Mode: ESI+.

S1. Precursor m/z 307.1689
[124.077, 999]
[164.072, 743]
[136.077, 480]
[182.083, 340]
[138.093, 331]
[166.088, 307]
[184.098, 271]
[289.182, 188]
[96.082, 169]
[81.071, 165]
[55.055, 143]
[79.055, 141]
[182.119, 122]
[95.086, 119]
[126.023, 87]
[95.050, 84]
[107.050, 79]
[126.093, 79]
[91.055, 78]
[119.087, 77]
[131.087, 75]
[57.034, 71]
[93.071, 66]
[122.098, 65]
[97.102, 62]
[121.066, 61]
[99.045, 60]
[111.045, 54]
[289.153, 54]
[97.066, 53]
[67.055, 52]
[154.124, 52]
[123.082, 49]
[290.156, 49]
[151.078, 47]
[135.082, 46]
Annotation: Tentative composition C16H23N2O4+. RT = 272 s.
Fragment ions: m/z 55.055 C4H7+; m/z 57.034 C3H5O+; m/z 67.055 C5H7+; m/z 79.055 C6H7+; m/z 81.071 C6H9+; m/z 91.055 C7H7+; m/z 93.071 C7H9+; m/z 95.050 C6H7O+; m/z 95.086 C7H11+; m/z 96.082 C6H10N+; m/z 97.066 C6H9O+; m/z 97.102 C7H13+; m/z 99.045 C5H7O2+; m/z 107.050 C7H7O+; m/z 111.045 C6H7O2+ (loss of C10H16N2O2); m/z 119.087 C9H11+ (loss of C7H12N2O4); m/z 121.066 C8H9O+ (loss of C8H14N2O3); m/z 122.098 C8H12N+ (loss of C8H11NO4); m/z 123.082 C8H11O+ (loss of C8H12N2O3); m/z 124.077 C7H10NO+ (loss of C9H13NO3); m/z 126.093 C7H12NO+ (loss of C9H11NO3); m/z 131.087 C10H11+ (loss of C6H12N2O4); m/z 135.082 C9H11O+ (loss of C7H12N2O3); m/z 136.077 C8H10NO+ (loss of C8H13NO3); m/z 138.093 C8H12NO+ (loss of C8H11NO3); m/z 154.124 C9H16NO+ (loss of C7H7NO3); m/z 164.072 C9H10NO2+ (loss of C7H13NO2); m/z 166.088 C9H12NO2+ (loss of C7H11NO2); m/z 182.083 C9H12NO3+ (loss of C7H11NO); m/z 182.119 C10H16NO2+ (loss of C6H7NO2); m/z 184.098 C9H14NO3+ (loss of C7H9NO); m/z 289.153 C16H21N2O3+ (loss of H2O)

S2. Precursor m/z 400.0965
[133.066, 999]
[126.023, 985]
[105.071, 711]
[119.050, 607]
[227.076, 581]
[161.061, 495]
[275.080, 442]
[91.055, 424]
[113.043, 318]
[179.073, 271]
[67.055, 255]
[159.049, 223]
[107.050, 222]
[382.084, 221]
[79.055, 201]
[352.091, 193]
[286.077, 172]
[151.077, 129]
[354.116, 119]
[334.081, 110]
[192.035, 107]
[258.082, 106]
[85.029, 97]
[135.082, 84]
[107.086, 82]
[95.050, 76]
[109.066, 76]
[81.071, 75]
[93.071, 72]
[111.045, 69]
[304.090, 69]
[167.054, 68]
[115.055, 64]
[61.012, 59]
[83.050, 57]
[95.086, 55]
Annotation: Tentative composition C18H19NNaO8+. Another ion of the same compound would help confirm this. RT = 272 s.
Fragment ions: m/z 67.055 C5H7+; m/z 79.055 C6H7+; m/z 81.071 C6H9+; m/z 83.050 C5H7O+; m/z 85.029 C4H5O2+; m/z 91.055 C7H7+; m/z 93.071 C7H9+; m/z 95.050 C6H7O+; m/z 95.086 C7H11+; m/z 105.071 C8H9+; m/z 107.050 C7H7O+; m/z 107.086 C8H11+; m/z 109.066 C7H9O+; m/z 111.045 C6H7O2+; m/z 115.055 C9H7+; m/z 119.050 C8H7O+; m/z 133.066 C9H9O+; m/z 135.082 C9H11O+; m/z 151.077 C9H11O2+; m/z 161.061 C10H9O2+; m/z 167.054 C5H11O6+

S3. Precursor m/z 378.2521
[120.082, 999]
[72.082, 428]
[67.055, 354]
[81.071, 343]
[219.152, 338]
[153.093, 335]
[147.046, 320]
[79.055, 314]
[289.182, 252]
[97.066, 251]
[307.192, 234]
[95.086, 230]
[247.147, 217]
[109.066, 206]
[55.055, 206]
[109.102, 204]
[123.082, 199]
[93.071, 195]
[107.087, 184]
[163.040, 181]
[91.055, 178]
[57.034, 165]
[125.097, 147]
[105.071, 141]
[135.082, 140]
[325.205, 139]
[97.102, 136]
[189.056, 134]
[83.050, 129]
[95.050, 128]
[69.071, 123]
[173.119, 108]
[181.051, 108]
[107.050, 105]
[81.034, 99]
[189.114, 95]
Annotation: Tentative composition C18H36NO7+. RT = 272 s.
Fragment ions: m/z 55.055 C4H7+; m/z 57.034 C3H5O+; m/z 67.055 C5H7+; m/z 69.071 C5H9+; m/z 79.055 C6H7+; m/z 81.034 C5H5O+; m/z 81.071 C6H9+; m/z 83.050 C5H7O+; m/z 91.055 C7H7+; m/z 93.071 C7H9+; m/z 95.050 C6H7O+; m/z 95.086 C7H11+; m/z 97.066 C6H9O+; m/z 97.102 C7H13+; m/z 105.071 C8H9+; m/z 107.050 C7H7O+; m/z 107.087 C8H11+; m/z 109.066 C7H9O+; m/z 109.102 C8H13+; m/z 123.082 C8H11O+; m/z 125.097 C8H13O+; m/z 135.082 C9H11O+; m/z 147.046 C9H7O2+; m/z 153.093 C9H13O2+; m/z 163.040 C9H7O3+; m/z 173.119 C9H17O3+; m/z 181.051 C9H9O4+ (loss of C9H27NO3); m/z 189.056 C11H9O3+ (loss of C7H27NO4); m/z 189.114 C9H17O4+ (loss of C9H19NO3); m/z 289.182 C18H25O3+ (loss of H11NO4); m/z 307.192 C18H27O4+ (loss of H9NO3); m/z 325.205 C18H29O5+ (loss of 2 H2O + NH3)

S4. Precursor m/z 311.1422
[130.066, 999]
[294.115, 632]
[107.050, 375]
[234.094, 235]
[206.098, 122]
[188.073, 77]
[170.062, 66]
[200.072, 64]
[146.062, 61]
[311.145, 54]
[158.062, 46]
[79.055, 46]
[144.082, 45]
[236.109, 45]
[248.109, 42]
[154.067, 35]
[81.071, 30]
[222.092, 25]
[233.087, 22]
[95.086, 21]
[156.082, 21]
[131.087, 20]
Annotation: Likely formula C18H18N2O3 ([M+H]+, ion C18H19N2O3+). A better scan would help confirm this. RT = 272 s.
Fragment ions: m/z 79.055 C6H7+; m/z 107.050 C7H7O+; m/z 130.066 C9H8N+ (loss of C9H11NO3); m/z 144.082 C10H10N+ (loss of C8H9NO3); m/z 146.062 C9H8NO+ (loss of C9H11NO2); m/z 158.062 C10H8NO+ (loss of C8H11NO2); m/z 170.062 C11H8NO+ (loss of C7H11NO2); m/z 188.073 C11H10NO2+ (loss of C7H9NO); m/z 200.072 C12H10NO2+ (loss of C6H9NO); m/z 206.098 C15H12N+ (loss of C3H7NO3); m/z 234.094 C16H12NO+ (loss of C2H7NO2); m/z 236.109 C16H14NO+ (loss of C2H5NO2); m/z 248.109 C17H14NO+ (loss of CH5NO2); m/z 294.115 C18H16NO3+ (loss of NH3)

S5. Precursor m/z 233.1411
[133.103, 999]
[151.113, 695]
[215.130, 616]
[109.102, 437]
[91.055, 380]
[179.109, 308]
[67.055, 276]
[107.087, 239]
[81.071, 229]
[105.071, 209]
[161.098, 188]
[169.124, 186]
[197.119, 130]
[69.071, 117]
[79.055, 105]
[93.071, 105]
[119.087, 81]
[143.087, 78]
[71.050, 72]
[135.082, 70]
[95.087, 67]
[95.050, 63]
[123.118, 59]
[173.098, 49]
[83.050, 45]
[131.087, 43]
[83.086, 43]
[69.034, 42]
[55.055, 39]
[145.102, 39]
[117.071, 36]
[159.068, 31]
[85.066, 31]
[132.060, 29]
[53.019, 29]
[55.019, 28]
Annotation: Likely formula C11H20O5 ([M+H]+, ion C11H21O5+). A better scan would help confirm this. RT = 272 s.
Candidates for C11H20O5 [M+H]+, with the chance of each: 3-hydroxyundecanedioic acid, O=C(O)CCCCCCCC(O)CC(=O)O 0.41; something else 0.59
Fragment ions: m/z 67.055 C5H7+ (loss of C6H14O5); m/z 69.034 C4H5O+ (loss of C7H16O4); m/z 69.071 C5H9+ (loss of C6H12O5); m/z 71.050 C4H7O+ (loss of C7H14O4); m/z 79.055 C6H7+ (loss of C5H14O5); m/z 81.071 C6H9+ (loss of C5H12O5); m/z 83.050 C5H7O+ (loss of C6H14O4); m/z 83.086 C6H11+ (loss of C5H10O5); m/z 91.055 C7H7+ (loss of C4H14O5); m/z 93.071 C7H9+ (loss of C4H12O5); m/z 95.050 C6H7O+ (loss of C5H14O4); m/z 95.087 C7H11+ (loss of C4H10O5); m/z 105.071 C8H9+ (loss of C3H12O5); m/z 107.087 C8H11+ (loss of C3H10O5); m/z 109.102 C8H13+ (loss of C3H8O5); m/z 119.087 C9H11+ (loss of C2H10O5); m/z 123.118 C9H15+ (loss of C2H6O5); m/z 131.087 C10H11+ (loss of CH10O5); m/z 133.103 C10H13+ (loss of CH8O5); m/z 135.082 C9H11O+ (loss of C2H10O4); m/z 143.087 C11H11+ (loss of H10O5); m/z 151.113 C10H15O+ (loss of CH6O4); m/z 161.098 C11H13O+ (loss of H8O4); m/z 169.124 C10H17O2+ (loss of CH2O2 + H2O); m/z 179.109 C11H15O2+ (loss of 3 H2O); m/z 197.119 C11H17O3+ (loss of 2 H2O); m/z 215.130 C11H19O4+ (loss of H2O)

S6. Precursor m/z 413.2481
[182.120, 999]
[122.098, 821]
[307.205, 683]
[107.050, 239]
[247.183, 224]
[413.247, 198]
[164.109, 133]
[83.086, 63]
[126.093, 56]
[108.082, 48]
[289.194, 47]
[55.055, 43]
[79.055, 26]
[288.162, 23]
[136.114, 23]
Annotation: Tentative composition C24H33N2O4+. RT = 273 s.
Fragment ions: m/z 55.055 C4H7+; m/z 83.086 C6H11+; m/z 107.050 C7H7O+; m/z 108.082 C7H10N+; m/z 122.098 C8H12N+; m/z 126.093 C7H12NO+; m/z 164.109 C10H14NO+; m/z 182.120 C10H16NO2+; m/z 247.183 C15H23N2O+ (loss of C9H10O3); m/z 413.247 precursor

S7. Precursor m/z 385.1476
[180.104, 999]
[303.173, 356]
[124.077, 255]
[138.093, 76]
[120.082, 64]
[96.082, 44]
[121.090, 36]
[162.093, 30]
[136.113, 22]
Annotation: Tentative composition C16H26NaO9+. Another ion of the same compound would help confirm this. Much of the strong signal is not assigned to this ion. RT = 273 s

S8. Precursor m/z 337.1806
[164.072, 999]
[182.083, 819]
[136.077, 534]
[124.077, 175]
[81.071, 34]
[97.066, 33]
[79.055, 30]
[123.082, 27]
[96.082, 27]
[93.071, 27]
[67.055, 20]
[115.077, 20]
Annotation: Tentative composition C17H25N2O5+. Another ion of the same compound would help confirm this. RT = 274 s.
Fragment ions: m/z 124.077 C7H10NO+; m/z 136.077 C8H10NO+; m/z 164.072 C9H10NO2+ (loss of C8H15NO3); m/z 182.083 C9H12NO3+ (loss of C8H13NO2)

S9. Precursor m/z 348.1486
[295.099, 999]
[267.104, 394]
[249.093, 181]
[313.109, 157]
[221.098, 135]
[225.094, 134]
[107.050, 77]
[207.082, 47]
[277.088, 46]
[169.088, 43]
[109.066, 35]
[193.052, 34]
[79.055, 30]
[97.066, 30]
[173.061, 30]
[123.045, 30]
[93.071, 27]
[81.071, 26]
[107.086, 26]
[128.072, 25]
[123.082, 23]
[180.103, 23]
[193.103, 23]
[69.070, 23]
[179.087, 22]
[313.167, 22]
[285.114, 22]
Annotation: Ranked ion formulas (unconfirmed): C15H26NO6S+ (100% of fragment height); C18H23ClN3O2+ (100% of fragment height). Assuming C15H26NO6S+: main product ions: 313.109 C15H21O5S+, 295.099 C15H19O4S+, 277.088 C15H17O3S+, 267.104 C14H19O3S+, 249.093 C14H17O2S+, 225.094 C12H17O2S+, 221.098 C13H17OS+, 207.082 C12H15OS+, 169.088 C9H13O3+, 107.050 C7H7O+. Precursor loses H2O + NH3 to 313.109. RT = 274 s

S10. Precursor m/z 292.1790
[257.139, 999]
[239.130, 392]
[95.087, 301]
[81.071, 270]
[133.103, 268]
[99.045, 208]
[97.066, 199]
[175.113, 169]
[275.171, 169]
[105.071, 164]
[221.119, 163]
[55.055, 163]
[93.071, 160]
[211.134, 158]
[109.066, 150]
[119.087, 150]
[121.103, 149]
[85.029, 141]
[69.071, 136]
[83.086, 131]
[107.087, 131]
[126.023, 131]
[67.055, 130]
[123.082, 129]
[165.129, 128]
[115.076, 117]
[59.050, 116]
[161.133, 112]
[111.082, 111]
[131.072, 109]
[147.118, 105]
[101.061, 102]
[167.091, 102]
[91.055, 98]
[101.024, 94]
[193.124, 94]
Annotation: Tentative composition C13H26NO6+. A better scan would help confirm this. RT = 275 s.
Fragment ions: m/z 55.055 C4H7+; m/z 59.050 C3H7O+; m/z 67.055 C5H7+; m/z 69.071 C5H9+; m/z 81.071 C6H9+; m/z 83.086 C6H11+; m/z 85.029 C4H5O2+; m/z 91.055 C7H7+; m/z 93.071 C7H9+ (loss of C6H17NO6); m/z 95.087 C7H11+ (loss of C6H15NO6); m/z 97.066 C6H9O+ (loss of C7H17NO5); m/z 99.045 C5H7O2+ (loss of C8H19NO4); m/z 101.024 C4H5O3+ (loss of C9H21NO3); m/z 101.061 C5H9O2+ (loss of C8H17NO4); m/z 105.071 C8H9+ (loss of C5H17NO6); m/z 107.087 C8H11+ (loss of C5H15NO6); m/z 109.066 C7H9O+ (loss of C6H17NO5); m/z 111.082 C7H11O+ (loss of C6H15NO5); m/z 115.076 C6H11O2+ (loss of C7H15NO4); m/z 119.087 C9H11+ (loss of C4H15NO6); m/z 121.103 C9H13+ (loss of C4H13NO6); m/z 123.082 C8H11O+ (loss of C5H15NO5); m/z 131.072 C6H11O3+ (loss of C7H15NO3); m/z 133.103 C10H13+ (loss of C3H13NO6); m/z 147.118 C11H15+ (loss of C2H11NO6); m/z 161.133 C12H17+ (loss of CH9NO6); m/z 165.129 C11H17O+ (loss of C2H9NO5); m/z 167.091 C6H15O5+ (loss of C7H11NO); m/z 175.113 C12H15O+ (loss of CH11NO5); m/z 193.124 C12H17O2+ (loss of CH9NO4); m/z 211.134 C12H19O3+ (loss of CH7NO3); m/z 221.119 C13H17O3+ (loss of H9NO3); m/z 239.130 C13H19O4+ (loss of 2 H2O + NH3); m/z 257.139 C13H21O5+ (loss of H2O + NH3)

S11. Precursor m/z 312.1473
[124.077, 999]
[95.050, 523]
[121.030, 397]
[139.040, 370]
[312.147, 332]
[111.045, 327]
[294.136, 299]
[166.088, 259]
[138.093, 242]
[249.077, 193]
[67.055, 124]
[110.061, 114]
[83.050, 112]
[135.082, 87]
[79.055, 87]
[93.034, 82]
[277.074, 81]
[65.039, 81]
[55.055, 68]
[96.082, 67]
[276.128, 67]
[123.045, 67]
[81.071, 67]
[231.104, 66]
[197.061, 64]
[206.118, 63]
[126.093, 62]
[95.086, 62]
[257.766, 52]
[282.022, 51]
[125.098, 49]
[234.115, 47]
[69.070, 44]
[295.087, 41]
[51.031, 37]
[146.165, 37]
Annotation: Ion formula C15H22NO6+; adduct and structure open. A better scan would help confirm this. RT = 276 s.
Fragment ions: m/z 55.055 C4H7+; m/z 65.039 C5H5+; m/z 67.055 C5H7+; m/z 69.070 C5H9+; m/z 79.055 C6H7+; m/z 81.071 C6H9+; m/z 83.050 C5H7O+; m/z 93.034 C6H5O+; m/z 95.050 C6H7O+; m/z 95.086 C7H11+; m/z 96.082 C6H10N+; m/z 110.061 C6H8NO+; m/z 111.045 C6H7O2+; m/z 121.030 C7H5O2+ (loss of C8H17NO4); m/z 123.045 C7H7O2+ (loss of C8H15NO4); m/z 124.077 C7H10NO+ (loss of C8H12O5); m/z 125.098 C8H13O+ (loss of C7H9NO5); m/z 126.093 C7H12NO+ (loss of C8H10O5); m/z 135.082 C9H11O+ (loss of C6H11NO5); m/z 138.093 C8H12NO+ (loss of C7H10O5); m/z 139.040 C7H7O3+ (loss of C8H15NO3); m/z 166.088 C9H12NO2+ (loss of C6H10O4); m/z 197.061 C13H9O2+ (loss of C2H13NO4); m/z 206.118 C12H16NO2+ (loss of C3H6O4); m/z 231.104 C14H15O3+ (loss of CH7NO3); m/z 234.115 C13H16NO3+ (loss of C2H6O3); m/z 249.077 C13H13O5+ (loss of C2H9NO); m/z 294.136 C15H20NO5+ (loss of H2O); m/z 312.147 precursor

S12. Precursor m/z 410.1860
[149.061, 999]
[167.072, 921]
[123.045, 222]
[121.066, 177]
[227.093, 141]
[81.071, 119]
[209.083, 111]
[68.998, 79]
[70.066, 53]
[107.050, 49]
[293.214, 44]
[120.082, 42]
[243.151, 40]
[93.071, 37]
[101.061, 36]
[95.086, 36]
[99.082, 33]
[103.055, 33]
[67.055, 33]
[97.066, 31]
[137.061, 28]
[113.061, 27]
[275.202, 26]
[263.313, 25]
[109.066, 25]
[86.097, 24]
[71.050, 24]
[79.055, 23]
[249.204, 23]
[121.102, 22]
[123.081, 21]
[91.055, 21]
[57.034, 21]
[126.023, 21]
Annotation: Likely formula C20H24O8 ([M+NH4]+, ion C20H28NO8+). RT = 277 s.
Fragment ions: m/z 68.998 C3HO2+; m/z 81.071 C6H9+; m/z 107.050 C7H7O+; m/z 121.066 C8H9O+; m/z 123.045 C7H7O2+; m/z 149.061 C9H9O2+; m/z 167.072 C9H11O3+; m/z 209.083 C11H13O4+; m/z 227.093 C11H15O5+ (loss of C9H13NO3)

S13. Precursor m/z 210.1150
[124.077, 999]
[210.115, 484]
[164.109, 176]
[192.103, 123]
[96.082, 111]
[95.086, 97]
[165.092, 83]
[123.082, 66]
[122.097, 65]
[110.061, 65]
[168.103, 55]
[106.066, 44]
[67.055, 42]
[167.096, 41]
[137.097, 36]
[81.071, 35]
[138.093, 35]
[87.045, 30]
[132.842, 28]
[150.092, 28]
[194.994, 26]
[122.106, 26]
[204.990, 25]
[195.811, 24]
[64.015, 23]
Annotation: Tentative composition C11H16NO3+. A better scan would help confirm this. RT = 278 s.
Fragment ions: m/z 67.055 C5H7+ (loss of C6H9NO3); m/z 95.086 C7H11+ (loss of C4H5NO3); m/z 96.082 C6H10N+ (loss of C5H6O3); m/z 106.066 C7H8N+ (loss of C4H8O3); m/z 110.061 C6H8NO+ (loss of C5H8O2); m/z 122.097 C8H12N+ (loss of C3H4O3); m/z 123.082 C8H11O+ (loss of C3H5NO2); m/z 124.077 C7H10NO+ (loss of C4H6O2); m/z 164.109 C10H14NO+ (loss of CH2O2); m/z 165.092 C10H13O2+ (loss of CH3NO); m/z 168.103 C9H14NO2+ (loss of C2H2O); m/z 192.103 C11H14NO2+ (loss of H2O); m/z 210.115 precursor

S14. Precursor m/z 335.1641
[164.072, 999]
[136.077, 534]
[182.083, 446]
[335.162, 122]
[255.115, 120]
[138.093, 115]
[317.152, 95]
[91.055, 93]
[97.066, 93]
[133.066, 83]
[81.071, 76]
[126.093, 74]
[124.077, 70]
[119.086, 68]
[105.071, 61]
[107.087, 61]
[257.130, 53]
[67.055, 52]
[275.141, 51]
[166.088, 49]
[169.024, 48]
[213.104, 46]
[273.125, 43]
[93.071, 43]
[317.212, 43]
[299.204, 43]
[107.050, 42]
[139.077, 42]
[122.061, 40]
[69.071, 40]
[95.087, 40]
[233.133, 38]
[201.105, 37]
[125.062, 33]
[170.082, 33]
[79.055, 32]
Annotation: Likely formula C17H22N2O5 ([M+H]+, ion C17H23N2O5+). A better scan would help confirm this. RT = 278 s.
Fragment ions: m/z 67.055 C5H7+; m/z 69.071 C5H9+; m/z 81.071 C6H9+; m/z 91.055 C7H7+; m/z 93.071 C7H9+; m/z 97.066 C6H9O+; m/z 105.071 C8H9+; m/z 107.050 C7H7O+; m/z 107.087 C8H11+; m/z 119.086 C9H11+; m/z 122.061 C7H8NO+; m/z 124.077 C7H10NO+; m/z 126.093 C7H12NO+; m/z 133.066 C9H9O+; m/z 136.077 C8H10NO+ (loss of C9H13NO4); m/z 138.093 C8H12NO+ (loss of C9H11NO4); m/z 139.077 C8H11O2+ (loss of C9H12N2O3); m/z 164.072 C9H10NO2+ (loss of C8H13NO3); m/z 166.088 C9H12NO2+ (loss of C8H11NO3); m/z 169.024 C6H5N2O4+ (loss of C11H18O); m/z 182.083 C9H12NO3+ (loss of C8H11NO2); m/z 213.104 C13H13N2O+ (loss of C4H10O4); m/z 255.115 C15H15N2O2+ (loss of C2H8O3); m/z 257.130 C15H17N2O2+ (loss of C2H6O3); m/z 273.125 C15H17N2O3+ (loss of C2H6O2); m/z 275.141 C15H19N2O3+ (loss of C2H4O2); m/z 317.152 C17H21N2O4+ (loss of H2O); m/z 335.162 precursor

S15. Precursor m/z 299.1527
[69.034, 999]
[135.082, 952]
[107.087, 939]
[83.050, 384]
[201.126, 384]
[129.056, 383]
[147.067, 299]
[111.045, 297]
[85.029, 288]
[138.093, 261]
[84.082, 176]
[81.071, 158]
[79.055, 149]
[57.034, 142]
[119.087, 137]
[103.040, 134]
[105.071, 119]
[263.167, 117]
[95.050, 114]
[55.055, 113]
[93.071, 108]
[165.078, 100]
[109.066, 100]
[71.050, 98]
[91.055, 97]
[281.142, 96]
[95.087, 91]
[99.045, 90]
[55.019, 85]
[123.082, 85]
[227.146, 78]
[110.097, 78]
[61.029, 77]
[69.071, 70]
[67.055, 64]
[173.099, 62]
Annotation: Ranked ion formulas (unconfirmed): C15H24ClN2O2+ (93% of fragment height); C14H24N2O3P+ (97% of fragment height). Precursor loses C6H12O6 to 119.087. By mass alone: 110.097 C7H12N+, 107.087 C8H11+, 95.087 C7H11+, 93.071 C7H9+, 85.029 C4H5O2+, 84.082 C5H10N+, 81.071 C6H9+, 79.055 C6H7+, 69.071 C5H9+, 67.055 C5H7+, 61.029 C2H5O2+, 57.034 C3H5O+, 55.055 C4H7+, 55.019 C3H3O+. Commonly read as 84.082 (lysine or pipecolate immonium), though other structures fit. RT = 278 s

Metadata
Organism or sample type: Mus musculus
Acquired on: Q Exactive
Title: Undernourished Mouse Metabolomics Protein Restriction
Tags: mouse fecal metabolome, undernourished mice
